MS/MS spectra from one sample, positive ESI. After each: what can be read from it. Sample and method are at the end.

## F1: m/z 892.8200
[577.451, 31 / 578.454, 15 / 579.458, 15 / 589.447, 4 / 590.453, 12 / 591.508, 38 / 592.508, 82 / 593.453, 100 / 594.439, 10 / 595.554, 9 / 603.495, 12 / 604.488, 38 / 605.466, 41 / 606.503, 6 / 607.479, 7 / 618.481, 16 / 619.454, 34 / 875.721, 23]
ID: Ion formula probably C56H108NO6+. The selected precursor is its M+2 isotope peak. Elutes at 1707 s.

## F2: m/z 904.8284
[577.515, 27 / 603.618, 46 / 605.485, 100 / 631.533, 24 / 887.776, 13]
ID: Ion formula probably C57H110NO6+. A better scan would help confirm this. Some main peaks are unassigned, so the spectrum may be mixed. Elutes at 1710 s.

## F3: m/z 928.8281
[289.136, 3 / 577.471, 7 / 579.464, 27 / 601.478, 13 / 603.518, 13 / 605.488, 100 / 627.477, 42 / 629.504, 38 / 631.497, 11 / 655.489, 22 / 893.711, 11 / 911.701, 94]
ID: Ion formula probably C59H110NO6+. A better scan would help confirm this. Some main peaks are unassigned, so the spectrum may be mixed. Elutes at 1702 s.

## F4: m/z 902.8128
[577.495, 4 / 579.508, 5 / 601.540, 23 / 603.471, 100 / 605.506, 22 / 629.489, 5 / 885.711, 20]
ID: Ion formula probably C57H108NO6+. A better scan would help confirm this. Some main peaks are unassigned, so the spectrum may be mixed. Elutes at 1701 s.

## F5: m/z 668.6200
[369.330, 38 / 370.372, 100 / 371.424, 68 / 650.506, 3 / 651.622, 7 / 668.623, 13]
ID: Ion formula probably C41H82NO5+. A better scan would help confirm this. Some main peaks are unassigned, so the spectrum may be mixed. Elutes at 1709 s.

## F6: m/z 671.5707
[135.117, 3 / 147.117, 5 C11H15+ / 149.132, 3 / 161.132, 5 C12H17+ / 303.229, 97 C18H32NaO2+ / 369.351, 16 C27H45+ / 671.573, 100 precursor]
ID: Tentatively the lipid CE 18:2 (C45H76O2, [M+Na]+). Elutes at 1708 s.

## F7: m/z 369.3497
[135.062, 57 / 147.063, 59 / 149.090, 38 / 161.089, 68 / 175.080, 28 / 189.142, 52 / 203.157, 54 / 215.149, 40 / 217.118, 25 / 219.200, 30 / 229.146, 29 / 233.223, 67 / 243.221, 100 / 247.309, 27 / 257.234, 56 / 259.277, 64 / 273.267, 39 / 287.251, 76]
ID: Ion formula probably C27H45+. A better scan would help confirm this. Some main peaks are unassigned, so the spectrum may be mixed. Elutes at 1708 s.

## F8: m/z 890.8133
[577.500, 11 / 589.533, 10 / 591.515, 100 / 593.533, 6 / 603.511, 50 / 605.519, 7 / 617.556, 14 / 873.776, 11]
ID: Ion formula C56H108NO6+; adduct and structure open. A better scan would help confirm this. Some main peaks are unassigned, so the spectrum may be mixed. Elutes at 1703 s.

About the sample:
Organism: Homo sapiens
Mass spectrometer: LTQ Velos ETD
Study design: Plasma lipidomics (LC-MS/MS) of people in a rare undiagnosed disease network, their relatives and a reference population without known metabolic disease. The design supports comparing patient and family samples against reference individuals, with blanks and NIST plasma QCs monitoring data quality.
Method: LC-MS/MS lipidomics positive mode
Clinical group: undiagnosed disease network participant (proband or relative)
Material: blood plasma
Study: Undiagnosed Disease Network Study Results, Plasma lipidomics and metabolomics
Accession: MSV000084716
